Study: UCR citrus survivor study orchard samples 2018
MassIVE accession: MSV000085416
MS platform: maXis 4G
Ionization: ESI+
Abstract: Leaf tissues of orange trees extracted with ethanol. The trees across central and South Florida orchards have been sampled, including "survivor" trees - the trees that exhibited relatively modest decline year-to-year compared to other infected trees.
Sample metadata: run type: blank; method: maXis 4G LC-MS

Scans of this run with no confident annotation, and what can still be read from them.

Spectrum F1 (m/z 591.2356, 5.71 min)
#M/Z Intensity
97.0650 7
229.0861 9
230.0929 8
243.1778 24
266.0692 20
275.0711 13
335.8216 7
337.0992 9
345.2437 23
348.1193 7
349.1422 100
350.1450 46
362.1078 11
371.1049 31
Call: Fragments with one fitting formula: 97.0650 C6H9O+. No formula scored well. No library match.

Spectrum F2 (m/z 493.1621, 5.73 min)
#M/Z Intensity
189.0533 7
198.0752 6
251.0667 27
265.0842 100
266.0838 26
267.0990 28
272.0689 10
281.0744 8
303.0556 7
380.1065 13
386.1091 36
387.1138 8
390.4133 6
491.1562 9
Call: Ion C29H26NaO6+, likely [M+Na]+ of C29H26O6; structure open. This scan alone may not settle the call. (p = 0.76).
Peak assignments: m/z 272.0689 C15H12O5+• | m/z 267.0990 C15H16NaO3+ | m/z 265.0842 C15H14NaO3+ | m/z 251.0667 C14H12NaO3+

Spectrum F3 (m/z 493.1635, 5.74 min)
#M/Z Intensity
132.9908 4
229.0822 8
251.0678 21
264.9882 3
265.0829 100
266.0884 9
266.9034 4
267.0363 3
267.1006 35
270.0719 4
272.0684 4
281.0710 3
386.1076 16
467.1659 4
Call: Ion formula probably C29H26NaO6+. (p = 0.69).
Peak assignments: m/z 267.1006 C17H15O3+ | m/z 265.0829 C15H14NaO3+ | m/z 251.0678 C14H12NaO3+ | m/z 229.0822 C12H14NaO3+

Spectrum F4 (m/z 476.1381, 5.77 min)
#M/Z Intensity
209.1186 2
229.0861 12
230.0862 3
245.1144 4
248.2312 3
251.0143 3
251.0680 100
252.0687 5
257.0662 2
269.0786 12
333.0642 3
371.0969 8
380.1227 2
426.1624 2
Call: No formula scored well. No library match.

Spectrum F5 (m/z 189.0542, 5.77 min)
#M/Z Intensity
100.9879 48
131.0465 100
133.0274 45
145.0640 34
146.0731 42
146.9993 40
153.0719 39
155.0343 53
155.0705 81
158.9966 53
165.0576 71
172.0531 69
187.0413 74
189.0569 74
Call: Mass differences fit CO2 to 145.0640. No formula scored well. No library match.

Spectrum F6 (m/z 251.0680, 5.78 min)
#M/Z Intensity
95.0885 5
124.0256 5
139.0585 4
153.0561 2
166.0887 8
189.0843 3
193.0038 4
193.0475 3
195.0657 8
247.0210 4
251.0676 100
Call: Ion formula probably C14H12NaO3+. Possibly formed in the source.

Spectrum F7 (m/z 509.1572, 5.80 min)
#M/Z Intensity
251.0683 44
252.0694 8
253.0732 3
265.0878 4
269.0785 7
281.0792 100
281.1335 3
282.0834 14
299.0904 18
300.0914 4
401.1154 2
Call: Ion C29H26NaO7+, likely [M+Na]+ of C29H26O7; structure open. This scan alone may not settle the call. (p = 0.86).
Peak assignments: m/z 269.0785 C14H14NaO4+ | m/z 251.0683 C14H12NaO3+

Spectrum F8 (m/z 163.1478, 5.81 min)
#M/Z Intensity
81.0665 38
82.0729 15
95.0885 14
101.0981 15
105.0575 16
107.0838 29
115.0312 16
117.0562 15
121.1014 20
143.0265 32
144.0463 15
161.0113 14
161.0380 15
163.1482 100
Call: Ion formula probably C12H19+. Much of the strong signal is not assigned to this ion.

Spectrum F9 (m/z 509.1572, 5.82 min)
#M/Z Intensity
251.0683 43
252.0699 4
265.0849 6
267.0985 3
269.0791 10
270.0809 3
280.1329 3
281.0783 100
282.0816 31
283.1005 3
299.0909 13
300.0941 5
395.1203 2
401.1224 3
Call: Ion C29H26NaO7+, likely [M+Na]+ of C29H26O7; structure open. This scan alone may not settle the call. (p = 0.84).
Peak assignments: m/z 299.0909 C17H15O5+ | m/z 281.0783 C15H14NaO4+ | m/z 269.0791 C14H14NaO4+ | m/z 265.0849 C17H13O3+ | m/z 251.0683 C14H12NaO3+

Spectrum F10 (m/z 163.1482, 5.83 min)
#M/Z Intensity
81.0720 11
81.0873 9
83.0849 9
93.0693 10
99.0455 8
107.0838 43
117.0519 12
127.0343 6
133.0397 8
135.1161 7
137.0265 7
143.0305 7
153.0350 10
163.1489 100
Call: Ion formula probably C12H19+.

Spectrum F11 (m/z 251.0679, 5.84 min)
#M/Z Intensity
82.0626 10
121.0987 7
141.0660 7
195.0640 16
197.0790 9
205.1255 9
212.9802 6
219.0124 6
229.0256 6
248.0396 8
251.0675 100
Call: Ion formula probably C14H12NaO3+. Possibly formed in the source.

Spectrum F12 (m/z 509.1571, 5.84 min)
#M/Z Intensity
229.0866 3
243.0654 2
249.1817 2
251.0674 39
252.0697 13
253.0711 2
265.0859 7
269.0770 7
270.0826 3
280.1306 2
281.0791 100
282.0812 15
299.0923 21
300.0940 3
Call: Ion C29H26NaO7+, likely [M+Na]+ of C29H26O7; structure open. This scan alone may not settle the call. (p = 0.83).
Peak assignments: m/z 299.0923 C17H15O5+ | m/z 269.0770 C14H14NaO4+ | m/z 265.0859 C17H13O3+ | m/z 251.0674 C14H12NaO3+

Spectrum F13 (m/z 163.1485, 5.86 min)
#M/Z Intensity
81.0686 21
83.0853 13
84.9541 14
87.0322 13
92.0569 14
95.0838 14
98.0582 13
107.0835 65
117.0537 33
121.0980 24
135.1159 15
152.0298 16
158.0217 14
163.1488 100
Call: Ion formula probably C12H19+. Much of the strong signal is not assigned to this ion.

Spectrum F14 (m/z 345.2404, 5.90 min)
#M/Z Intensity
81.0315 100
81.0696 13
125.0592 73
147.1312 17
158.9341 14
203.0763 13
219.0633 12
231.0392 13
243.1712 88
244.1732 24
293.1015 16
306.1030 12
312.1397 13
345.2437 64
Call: Fragments with one fitting formula: 81.0696 C6H9+. No formula scored well. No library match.

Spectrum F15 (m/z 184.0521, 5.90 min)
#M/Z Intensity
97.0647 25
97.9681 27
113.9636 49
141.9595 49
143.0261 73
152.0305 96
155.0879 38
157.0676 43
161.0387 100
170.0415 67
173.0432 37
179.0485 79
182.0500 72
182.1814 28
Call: Fragments with one fitting formula: 97.0647 C6H9O+. No formula scored well. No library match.

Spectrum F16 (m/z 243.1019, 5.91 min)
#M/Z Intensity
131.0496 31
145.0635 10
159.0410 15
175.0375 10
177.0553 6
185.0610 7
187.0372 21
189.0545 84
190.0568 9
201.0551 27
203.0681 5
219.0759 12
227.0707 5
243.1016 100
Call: The ion is C15H15O3+. This scan alone may not settle the call. (p = 0.97).
Peak assignments: m/z 243.1016 C15H15O3+ (precursor) | m/z 227.0707 C14H11O3+ (loss of CH4) | m/z 201.0551 C12H9O3+ (loss of C3H6) | m/z 189.0545 C11H9O3+ (loss of C4H6) | m/z 177.0553 C10H9O3+ (loss of C5H6) | m/z 131.0496 C9H7O+

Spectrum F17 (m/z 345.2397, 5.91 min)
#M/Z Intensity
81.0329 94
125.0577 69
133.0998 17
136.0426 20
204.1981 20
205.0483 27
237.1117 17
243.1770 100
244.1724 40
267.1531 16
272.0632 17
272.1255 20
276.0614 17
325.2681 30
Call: Ion formula probably C20H34NaO3+. This scan alone may not settle the call. Much of the strong signal is not assigned to this ion.

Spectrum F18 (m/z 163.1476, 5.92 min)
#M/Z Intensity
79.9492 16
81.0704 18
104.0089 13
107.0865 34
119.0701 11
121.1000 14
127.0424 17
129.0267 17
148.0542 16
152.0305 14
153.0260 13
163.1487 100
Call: The ion is C12H19+. This scan alone may not settle the call.

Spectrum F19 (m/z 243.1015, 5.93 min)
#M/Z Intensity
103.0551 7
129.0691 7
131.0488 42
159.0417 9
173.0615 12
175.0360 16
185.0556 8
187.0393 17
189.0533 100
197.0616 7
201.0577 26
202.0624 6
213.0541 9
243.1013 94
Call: The ion is C15H15O3+. This scan alone may not settle the call.

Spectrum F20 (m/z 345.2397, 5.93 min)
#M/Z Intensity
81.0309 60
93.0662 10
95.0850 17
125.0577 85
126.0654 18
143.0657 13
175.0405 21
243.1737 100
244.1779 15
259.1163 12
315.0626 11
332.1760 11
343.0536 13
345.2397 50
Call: Ion formula probably C20H34NaO3+. (p = 0.80).
Peak assignments: m/z 345.2397 C20H34NaO3+ (precursor) | m/z 243.1737 C17H23O+ | m/z 125.0577 C5H10NaO2+ | m/z 95.0850 C7H11+ | m/z 81.0309 C3H6NaO+

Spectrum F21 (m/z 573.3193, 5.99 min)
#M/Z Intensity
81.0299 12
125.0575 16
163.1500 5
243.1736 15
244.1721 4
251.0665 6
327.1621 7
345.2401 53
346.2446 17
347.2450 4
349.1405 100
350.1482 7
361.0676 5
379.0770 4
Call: Ion formula probably C34H46NaO6+. (p = 0.57).
Peak assignments: m/z 361.0676 C19H14NaO6+ | m/z 349.1405 C20H22NaO4+ | m/z 345.2401 C20H34NaO3+ | m/z 251.0665 C14H12NaO3+ | m/z 243.1736 C17H23O+ | m/z 125.0575 C5H10NaO2+

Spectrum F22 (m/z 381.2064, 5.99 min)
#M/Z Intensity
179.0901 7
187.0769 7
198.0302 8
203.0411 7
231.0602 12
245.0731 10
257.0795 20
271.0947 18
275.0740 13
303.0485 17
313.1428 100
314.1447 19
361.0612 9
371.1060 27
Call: Ion formula probably C24H29O4+. (p = 0.63).
Peak assignments: m/z 313.1428 C19H21O4+ (loss of C5H8) | m/z 257.0795 C15H13O4+

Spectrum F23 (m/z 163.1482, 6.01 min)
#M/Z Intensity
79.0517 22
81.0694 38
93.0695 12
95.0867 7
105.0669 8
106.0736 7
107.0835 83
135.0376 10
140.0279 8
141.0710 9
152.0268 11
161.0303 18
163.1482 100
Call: The ion is C12H19+. This scan alone may not settle the call.

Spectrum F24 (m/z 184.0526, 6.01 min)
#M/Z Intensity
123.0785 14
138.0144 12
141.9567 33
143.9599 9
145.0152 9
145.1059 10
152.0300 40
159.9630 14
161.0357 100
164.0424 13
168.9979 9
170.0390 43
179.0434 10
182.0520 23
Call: No formula scored well. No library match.

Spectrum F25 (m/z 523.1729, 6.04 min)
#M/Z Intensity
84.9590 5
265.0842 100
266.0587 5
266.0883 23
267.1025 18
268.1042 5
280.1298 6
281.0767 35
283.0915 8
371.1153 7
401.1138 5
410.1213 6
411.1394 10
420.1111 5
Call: Ion C30H28NaO7+, likely [M+Na]+ of C30H28O7; structure open. This scan alone may not settle the call. (p = 0.77).
Peak assignments: m/z 401.1138 C26H18NaO3+ | m/z 281.0767 C15H14NaO4+ | m/z 267.1025 C17H15O3+ | m/z 265.0842 C15H14NaO3+

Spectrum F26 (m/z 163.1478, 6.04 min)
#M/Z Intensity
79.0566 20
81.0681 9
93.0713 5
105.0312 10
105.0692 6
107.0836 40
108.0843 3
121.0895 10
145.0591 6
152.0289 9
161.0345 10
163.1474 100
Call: Ion formula probably C12H19+.

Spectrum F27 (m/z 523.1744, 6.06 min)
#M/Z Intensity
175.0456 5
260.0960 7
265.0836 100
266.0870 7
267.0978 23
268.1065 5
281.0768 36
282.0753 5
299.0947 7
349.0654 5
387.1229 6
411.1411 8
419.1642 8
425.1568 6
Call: Ion formula probably C30H28NaO7+. This scan alone may not settle the call. (p = 0.77).
Peak assignments: m/z 419.1642 C29H23O3+ | m/z 387.1229 C24H19O5+ | m/z 281.0768 C15H14NaO4+ | m/z 267.0978 C15H16NaO3+ | m/z 265.0836 C15H14NaO3+

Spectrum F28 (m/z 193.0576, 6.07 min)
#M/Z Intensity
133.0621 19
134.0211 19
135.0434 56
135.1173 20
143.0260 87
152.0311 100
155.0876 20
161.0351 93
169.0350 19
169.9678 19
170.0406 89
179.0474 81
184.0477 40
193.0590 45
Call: Reads as calcium adduct ion (CaC6H17O2S+). (p = 0.60)

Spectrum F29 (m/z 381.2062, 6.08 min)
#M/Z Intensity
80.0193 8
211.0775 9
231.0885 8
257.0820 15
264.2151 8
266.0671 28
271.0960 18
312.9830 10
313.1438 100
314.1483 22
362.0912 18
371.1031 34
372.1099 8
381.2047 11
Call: Ion formula probably C24H29O4+. (p = 0.57).
Peak assignments: m/z 381.2047 C24H29O4+ (precursor) | m/z 313.1438 C19H21O4+ (loss of C5H8) | m/z 271.0960 C16H15O4+ | m/z 257.0820 C15H13O4+
